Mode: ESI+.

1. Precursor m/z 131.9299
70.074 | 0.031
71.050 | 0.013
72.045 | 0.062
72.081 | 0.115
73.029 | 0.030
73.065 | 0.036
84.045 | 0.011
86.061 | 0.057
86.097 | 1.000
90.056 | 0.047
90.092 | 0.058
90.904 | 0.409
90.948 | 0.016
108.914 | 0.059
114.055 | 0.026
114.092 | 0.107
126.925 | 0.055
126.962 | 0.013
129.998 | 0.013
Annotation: Reads as inorganic or metal-containing ion. This scan alone may not settle the call. Retention 2.9 min.

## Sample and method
Source given for the study: Streptomyces
Mass spectrometer: Q Exactive
Extract: methanol
Title: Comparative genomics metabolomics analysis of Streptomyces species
